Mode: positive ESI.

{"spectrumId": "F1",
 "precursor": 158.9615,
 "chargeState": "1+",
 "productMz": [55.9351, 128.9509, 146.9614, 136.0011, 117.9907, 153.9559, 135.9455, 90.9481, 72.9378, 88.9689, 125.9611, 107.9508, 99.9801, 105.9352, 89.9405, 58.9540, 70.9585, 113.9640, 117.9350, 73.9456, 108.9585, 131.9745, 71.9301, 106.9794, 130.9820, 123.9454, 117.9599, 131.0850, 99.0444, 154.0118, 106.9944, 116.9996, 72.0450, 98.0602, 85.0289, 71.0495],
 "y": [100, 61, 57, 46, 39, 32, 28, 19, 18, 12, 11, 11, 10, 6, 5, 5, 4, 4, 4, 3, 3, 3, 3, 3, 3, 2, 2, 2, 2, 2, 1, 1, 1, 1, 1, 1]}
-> Likely inorganic or metal-containing ion. Confidence 0.80. Retention 1.0 min.

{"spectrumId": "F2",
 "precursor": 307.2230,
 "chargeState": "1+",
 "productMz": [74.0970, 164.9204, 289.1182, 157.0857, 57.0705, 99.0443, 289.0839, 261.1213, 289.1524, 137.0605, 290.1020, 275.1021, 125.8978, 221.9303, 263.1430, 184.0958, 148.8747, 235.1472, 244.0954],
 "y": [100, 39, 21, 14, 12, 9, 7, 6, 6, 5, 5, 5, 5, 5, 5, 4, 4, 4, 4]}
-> Small ions: 99.0443 C5H7O2+, 74.0970 C4H12N+, 57.0705 C4H9+. Retention 1.0 min.

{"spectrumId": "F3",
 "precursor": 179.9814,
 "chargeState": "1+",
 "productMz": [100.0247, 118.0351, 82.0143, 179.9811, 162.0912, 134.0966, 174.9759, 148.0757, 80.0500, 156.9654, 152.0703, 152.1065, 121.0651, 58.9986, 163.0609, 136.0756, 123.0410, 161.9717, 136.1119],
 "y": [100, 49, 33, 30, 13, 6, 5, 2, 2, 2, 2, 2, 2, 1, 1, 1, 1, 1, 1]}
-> Mass differences fit SO3 to 100.0247. Retention 1.0 min.

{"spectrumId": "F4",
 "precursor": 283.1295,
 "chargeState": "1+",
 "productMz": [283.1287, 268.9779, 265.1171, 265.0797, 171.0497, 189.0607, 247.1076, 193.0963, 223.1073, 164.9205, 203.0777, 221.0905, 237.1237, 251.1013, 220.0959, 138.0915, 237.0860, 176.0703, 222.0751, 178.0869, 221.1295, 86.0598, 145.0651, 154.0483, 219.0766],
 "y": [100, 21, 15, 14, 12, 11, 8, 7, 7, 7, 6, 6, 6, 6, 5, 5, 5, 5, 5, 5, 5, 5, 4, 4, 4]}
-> Tentative composition C13H19N2O5+. A better scan would help confirm this. Retention 1.0 min.

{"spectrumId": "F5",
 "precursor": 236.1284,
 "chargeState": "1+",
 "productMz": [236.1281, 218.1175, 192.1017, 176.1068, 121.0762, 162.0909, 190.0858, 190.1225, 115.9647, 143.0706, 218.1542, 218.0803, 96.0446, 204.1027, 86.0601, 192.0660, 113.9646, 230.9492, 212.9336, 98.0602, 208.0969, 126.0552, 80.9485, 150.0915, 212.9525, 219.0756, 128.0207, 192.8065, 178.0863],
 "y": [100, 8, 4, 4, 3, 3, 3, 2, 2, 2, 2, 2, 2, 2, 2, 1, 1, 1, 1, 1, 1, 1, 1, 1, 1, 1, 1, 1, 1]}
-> Tentative composition C13H18NO3+. Confidence 0.80. Retention 1.0 min.
Peak assignments: m/z 86.0601 C4H8NO+; m/z 96.0446 C5H6NO+; m/z 98.0602 C5H8NO+; m/z 126.0552 C6H8NO2+; m/z 143.0706 C7H11O3+; m/z 150.0915 C9H12NO+; m/z 162.0909 C10H12NO+; m/z 176.1068 C11H14NO+; m/z 178.0863 C10H12NO2+; m/z 190.1225 C12H16NO+; m/z 192.0660 C10H10NO3+; m/z 192.1017 C11H14NO2+; m/z 204.1027 C12H14NO2+; m/z 208.0969 C11H14NO3+; m/z 218.1175 C13H16NO2+; m/z 236.1281 C13H18NO3+ precursor

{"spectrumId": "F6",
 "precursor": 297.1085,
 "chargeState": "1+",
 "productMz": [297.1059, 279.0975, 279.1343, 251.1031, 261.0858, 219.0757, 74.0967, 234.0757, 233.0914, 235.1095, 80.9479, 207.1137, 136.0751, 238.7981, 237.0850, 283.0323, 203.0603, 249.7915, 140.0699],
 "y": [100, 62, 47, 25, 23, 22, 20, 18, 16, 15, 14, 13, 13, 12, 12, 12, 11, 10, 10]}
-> Ion formula C13H17N2O6+; adduct and structure open. A better scan would help confirm this. Retention 1.0 min.

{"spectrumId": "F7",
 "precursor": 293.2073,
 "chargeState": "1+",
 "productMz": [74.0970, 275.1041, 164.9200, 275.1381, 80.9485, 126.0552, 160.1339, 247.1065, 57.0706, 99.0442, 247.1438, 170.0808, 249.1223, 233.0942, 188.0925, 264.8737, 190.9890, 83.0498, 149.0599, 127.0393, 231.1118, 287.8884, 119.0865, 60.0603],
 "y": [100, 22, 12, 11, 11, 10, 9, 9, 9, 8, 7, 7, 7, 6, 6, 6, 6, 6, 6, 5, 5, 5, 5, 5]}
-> Small ions: 160.1339 C8H18NO2+, 99.0442 C5H7O2+, 83.0498 C5H7O+, 74.0970 C4H12N+. Ranked ion formulas (unconfirmed): C13H29N2O5+ 0.17. Retention 1.1 min.

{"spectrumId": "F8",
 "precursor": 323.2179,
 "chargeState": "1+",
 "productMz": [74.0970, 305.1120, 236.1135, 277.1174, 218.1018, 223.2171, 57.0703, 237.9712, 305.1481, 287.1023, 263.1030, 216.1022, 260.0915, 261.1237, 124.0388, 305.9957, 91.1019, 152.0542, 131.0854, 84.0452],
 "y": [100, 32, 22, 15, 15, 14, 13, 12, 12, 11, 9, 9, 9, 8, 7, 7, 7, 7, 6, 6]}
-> Small ions: 74.0970 C4H12N+, 57.0703 C4H9+. Retention 1.1 min.

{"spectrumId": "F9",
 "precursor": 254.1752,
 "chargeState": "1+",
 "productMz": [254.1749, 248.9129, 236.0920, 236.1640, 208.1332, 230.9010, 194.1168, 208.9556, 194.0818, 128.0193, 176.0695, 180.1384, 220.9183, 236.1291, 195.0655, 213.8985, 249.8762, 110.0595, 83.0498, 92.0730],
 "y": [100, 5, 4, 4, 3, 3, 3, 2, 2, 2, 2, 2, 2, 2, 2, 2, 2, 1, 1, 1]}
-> Tentative composition C14H24NO3+. A better scan would help confirm this. Retention 1.1 min.

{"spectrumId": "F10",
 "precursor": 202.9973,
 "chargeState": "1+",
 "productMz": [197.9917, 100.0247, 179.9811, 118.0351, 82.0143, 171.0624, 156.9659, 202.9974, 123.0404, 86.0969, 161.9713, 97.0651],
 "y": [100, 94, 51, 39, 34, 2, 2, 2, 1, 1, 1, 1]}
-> Likely magnesium adduct ion: MgC4H7N2O4S+. Confidence 0.50. Retention 1.1 min.

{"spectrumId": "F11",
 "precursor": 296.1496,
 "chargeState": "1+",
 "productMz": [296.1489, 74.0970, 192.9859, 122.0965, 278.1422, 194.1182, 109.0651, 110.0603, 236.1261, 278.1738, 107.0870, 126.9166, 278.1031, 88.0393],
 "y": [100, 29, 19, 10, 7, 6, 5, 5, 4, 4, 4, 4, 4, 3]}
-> Tentative composition C15H22NO5+. This ion alone may not settle the call. Confidence 0.86. Retention 1.1 min.
Peak assignments: m/z 74.0970 C4H12N+; m/z 88.0393 C3H6NO2+; m/z 109.0651 C7H9O+; m/z 110.0603 C6H8NO+; m/z 122.0965 C8H12N+; m/z 194.1182 C11H16NO2+; m/z 296.1489 C15H22NO5+ precursor

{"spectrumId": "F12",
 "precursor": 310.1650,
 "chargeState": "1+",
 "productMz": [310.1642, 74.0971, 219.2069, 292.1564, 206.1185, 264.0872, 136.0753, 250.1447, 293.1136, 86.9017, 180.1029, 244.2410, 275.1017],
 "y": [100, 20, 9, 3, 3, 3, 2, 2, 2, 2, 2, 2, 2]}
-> Tentative composition C16H24NO5+. Confidence 0.64. Retention 1.1 min.
Peak assignments: m/z 74.0971 C4H12N+; m/z 136.0753 C8H10NO+; m/z 180.1029 C10H14NO2+; m/z 206.1185 C12H16NO2+; m/z 250.1447 C14H20NO3+; m/z 310.1642 C16H24NO5+ precursor

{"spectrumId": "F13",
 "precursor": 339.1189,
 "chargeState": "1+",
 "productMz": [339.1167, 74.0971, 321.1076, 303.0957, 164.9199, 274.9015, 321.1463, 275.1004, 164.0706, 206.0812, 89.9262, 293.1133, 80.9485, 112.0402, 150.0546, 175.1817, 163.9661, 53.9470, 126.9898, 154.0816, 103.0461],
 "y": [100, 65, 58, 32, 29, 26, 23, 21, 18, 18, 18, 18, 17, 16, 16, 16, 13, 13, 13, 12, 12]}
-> Tentative composition C15H19N2O7+. A better scan would help confirm this. Retention 1.1 min.

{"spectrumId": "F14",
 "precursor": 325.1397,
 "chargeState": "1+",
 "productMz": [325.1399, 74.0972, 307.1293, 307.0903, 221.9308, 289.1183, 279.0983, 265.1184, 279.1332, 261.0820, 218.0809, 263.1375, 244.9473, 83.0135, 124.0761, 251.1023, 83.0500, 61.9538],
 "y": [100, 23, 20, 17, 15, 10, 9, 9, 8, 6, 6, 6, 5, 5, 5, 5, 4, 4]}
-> Tentative composition C15H21N2O6+. Confidence 0.64. Retention 1.1 min.
Peak assignments: m/z 74.0972 C4H12N+; m/z 83.0135 C4H3O2+; m/z 83.0500 C5H7O+; m/z 124.0761 C7H10NO+; m/z 218.0809 C12H12NO3+; m/z 265.1184 C13H17N2O4+; m/z 279.0983 C13H15N2O5+; m/z 289.1183 C15H17N2O4+; m/z 307.1293 C15H19N2O5+; m/z 325.1399 C15H21N2O6+ precursor

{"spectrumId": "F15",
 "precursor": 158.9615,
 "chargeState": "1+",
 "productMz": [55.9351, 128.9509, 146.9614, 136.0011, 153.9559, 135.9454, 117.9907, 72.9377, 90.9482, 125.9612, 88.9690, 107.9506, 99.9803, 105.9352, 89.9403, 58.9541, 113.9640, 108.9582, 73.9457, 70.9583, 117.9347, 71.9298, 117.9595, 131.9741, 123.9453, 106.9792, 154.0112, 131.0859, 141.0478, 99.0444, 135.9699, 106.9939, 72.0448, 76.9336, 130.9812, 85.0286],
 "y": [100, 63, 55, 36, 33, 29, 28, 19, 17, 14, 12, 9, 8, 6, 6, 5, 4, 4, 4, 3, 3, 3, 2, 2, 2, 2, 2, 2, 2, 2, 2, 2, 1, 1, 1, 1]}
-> Likely inorganic or metal-containing ion. Confidence 0.80. Retention 1.1 min.

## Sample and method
Source given for the study: environmental samples
Instrument: Q Exactive
Preparation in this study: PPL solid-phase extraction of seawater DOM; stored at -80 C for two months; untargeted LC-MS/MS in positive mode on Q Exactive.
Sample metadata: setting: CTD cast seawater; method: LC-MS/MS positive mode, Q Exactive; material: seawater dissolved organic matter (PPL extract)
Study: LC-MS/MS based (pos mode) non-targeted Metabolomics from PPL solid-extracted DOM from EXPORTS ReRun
